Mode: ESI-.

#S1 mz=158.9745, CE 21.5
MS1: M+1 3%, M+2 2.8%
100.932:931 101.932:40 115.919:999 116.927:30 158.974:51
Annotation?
Likely inorganic or metal-containing ion. (p = 0.80). Elutes at 18.9 min.

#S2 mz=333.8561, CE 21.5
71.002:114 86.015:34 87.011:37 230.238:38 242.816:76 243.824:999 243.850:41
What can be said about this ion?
Likely inorganic or metal-containing ion. (p = 0.80). Elutes at 18.8 min.

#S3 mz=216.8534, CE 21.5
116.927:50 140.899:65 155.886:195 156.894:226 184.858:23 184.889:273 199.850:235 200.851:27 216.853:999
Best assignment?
Likely inorganic or metal-containing ion. (p = 0.80). Elutes at 18.9 min.

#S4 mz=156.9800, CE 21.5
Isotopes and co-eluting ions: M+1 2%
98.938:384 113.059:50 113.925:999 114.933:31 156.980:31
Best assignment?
Likely inorganic or metal-containing ion. (p = 0.80). Elutes at 18.8 min.

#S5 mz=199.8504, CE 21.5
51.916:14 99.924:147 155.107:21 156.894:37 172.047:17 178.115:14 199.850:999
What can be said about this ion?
Likely inorganic or metal-containing ion. (p = 0.80). Elutes at 18.8 min.

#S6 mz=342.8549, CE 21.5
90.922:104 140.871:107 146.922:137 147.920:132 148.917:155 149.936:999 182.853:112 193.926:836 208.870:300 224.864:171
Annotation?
Likely inorganic or metal-containing ion. (p = 0.80). Elutes at 18.8 min.

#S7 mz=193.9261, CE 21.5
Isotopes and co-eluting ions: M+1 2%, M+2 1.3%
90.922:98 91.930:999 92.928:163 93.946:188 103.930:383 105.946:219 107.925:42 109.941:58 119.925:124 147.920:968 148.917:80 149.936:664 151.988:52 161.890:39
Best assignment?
Likely inorganic or metal-containing ion. (p = 0.80). Elutes at 18.8 min.

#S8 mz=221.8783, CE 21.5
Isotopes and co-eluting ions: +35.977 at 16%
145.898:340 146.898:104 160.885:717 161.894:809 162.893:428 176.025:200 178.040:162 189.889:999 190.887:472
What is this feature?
Likely inorganic or metal-containing ion. (p = 0.80). Elutes at 18.8 min.

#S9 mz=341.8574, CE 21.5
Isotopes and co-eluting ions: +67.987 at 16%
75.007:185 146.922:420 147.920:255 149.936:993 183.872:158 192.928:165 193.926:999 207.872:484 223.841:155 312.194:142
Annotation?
Likely inorganic or metal-containing ion. (p = 0.80). Elutes at 18.9 min.

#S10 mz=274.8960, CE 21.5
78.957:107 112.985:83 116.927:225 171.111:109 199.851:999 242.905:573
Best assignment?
Likely inorganic or metal-containing ion. (p = 0.80). Elutes at 18.9 min.

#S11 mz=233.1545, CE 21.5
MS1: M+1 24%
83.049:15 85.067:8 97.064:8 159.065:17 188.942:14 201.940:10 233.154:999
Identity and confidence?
Likely inorganic or metal-containing ion. This scan alone may not settle the call. (p = 0.78). Elutes at 18.8 min.

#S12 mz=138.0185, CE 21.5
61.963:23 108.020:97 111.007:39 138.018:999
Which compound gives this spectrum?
Likely inorganic or metal-containing ion. This scan alone may not settle the call. (p = 0.78). Elutes at 18.9 min.

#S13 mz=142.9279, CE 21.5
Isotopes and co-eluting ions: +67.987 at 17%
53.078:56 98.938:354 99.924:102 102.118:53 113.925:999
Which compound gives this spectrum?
Likely inorganic or metal-containing ion. (p = 0.80). Elutes at 18.9 min.

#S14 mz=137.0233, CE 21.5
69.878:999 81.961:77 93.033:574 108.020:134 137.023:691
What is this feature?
Likely inorganic or metal-containing ion. This scan alone may not settle the call. (p = 0.78) The spectrum may be mixed. Elutes at 18.9 min.

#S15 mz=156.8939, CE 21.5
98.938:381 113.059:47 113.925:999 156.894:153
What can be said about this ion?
Likely inorganic or metal-containing ion. (p = 0.80) The spectrum may be mixed. Elutes at 18.9 min.

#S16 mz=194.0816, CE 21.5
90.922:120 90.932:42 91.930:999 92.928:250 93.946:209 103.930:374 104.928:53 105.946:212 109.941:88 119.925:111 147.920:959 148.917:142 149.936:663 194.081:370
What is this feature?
Likely inorganic or metal-containing ion. (p = 0.80) The spectrum may be mixed. Elutes at 18.8 min.

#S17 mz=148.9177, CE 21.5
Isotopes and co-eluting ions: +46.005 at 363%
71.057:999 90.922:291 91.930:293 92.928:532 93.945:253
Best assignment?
Likely inorganic or metal-containing ion. (p = 0.65). Elutes at 18.9 min.

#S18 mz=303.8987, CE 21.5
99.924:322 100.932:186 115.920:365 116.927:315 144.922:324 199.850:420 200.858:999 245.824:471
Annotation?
Likely inorganic or metal-containing ion. (p = 0.80). Elutes at 18.8 min.

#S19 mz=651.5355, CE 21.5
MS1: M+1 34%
205.159:26[C14H21O-] 283.769:8 607.546:15[C42H71O2- (CO2 lost)] 651.537:999[C43H71O4- precursor]
Which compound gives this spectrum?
Likely formula C43H72O4 ([M-H]-, ion C43H71O4-). This scan alone may not settle the call. (p = 0.76). Elutes at 18.8 min.

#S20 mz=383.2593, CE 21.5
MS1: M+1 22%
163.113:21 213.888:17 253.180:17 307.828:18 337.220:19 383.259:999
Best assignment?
Tentative composition C25H35O3-. Elutes at 18.8 min.

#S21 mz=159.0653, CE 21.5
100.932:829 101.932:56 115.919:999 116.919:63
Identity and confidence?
Likely inorganic or metal-containing ion. (p = 0.80) The spectrum may be mixed. Elutes at 18.8 min.

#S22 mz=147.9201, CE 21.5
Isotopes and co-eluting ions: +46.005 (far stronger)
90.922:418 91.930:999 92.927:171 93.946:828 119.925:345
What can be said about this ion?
Likely inorganic or metal-containing ion. (p = 0.80). Elutes at 18.9 min.

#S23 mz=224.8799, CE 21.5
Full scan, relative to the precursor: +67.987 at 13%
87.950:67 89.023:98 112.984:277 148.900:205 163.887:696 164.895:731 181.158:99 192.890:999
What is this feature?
Likely inorganic or metal-containing ion. (p = 0.80). Elutes at 18.8 min.

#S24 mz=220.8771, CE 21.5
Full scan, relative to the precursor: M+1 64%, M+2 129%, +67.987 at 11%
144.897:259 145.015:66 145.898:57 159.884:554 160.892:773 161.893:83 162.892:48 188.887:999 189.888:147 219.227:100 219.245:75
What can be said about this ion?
Likely inorganic or metal-containing ion. (p = 0.80). Elutes at 18.8 min.

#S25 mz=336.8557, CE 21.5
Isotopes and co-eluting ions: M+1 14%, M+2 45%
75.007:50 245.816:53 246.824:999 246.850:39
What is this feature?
Likely inorganic or metal-containing ion. (p = 0.80). Elutes at 18.9 min.

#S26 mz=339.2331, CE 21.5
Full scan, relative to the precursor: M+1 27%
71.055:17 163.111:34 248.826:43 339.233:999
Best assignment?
Tentative composition C23H31O2-. Elutes at 18.8 min.

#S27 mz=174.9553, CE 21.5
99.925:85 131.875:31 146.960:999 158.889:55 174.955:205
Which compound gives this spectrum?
Likely inorganic or metal-containing ion. This scan alone may not settle the call. (p = 0.78). Elutes at 18.8 min.

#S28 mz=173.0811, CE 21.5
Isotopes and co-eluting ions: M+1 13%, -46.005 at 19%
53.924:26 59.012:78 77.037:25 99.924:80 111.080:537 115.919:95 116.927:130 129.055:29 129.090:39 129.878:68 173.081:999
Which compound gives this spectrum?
Likely inorganic or metal-containing ion. This scan alone may not settle the call. (p = 0.78). Elutes at 18.9 min.

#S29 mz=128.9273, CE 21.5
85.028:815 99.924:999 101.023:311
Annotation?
Likely inorganic or metal-containing ion. This scan alone may not settle the call. (p = 0.78) The spectrum may be mixed. Elutes at 18.9 min.

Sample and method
Sample origin: Solanum lycopersicum
Acquired on: Thermo Q Exactive Plus Orbitrap
Extract: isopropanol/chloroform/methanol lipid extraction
Strain: Moneymaker
Material: roots
Method: C30 reversed phase, negative mode
Treatment: hypoxia (48 h waterlogging)
This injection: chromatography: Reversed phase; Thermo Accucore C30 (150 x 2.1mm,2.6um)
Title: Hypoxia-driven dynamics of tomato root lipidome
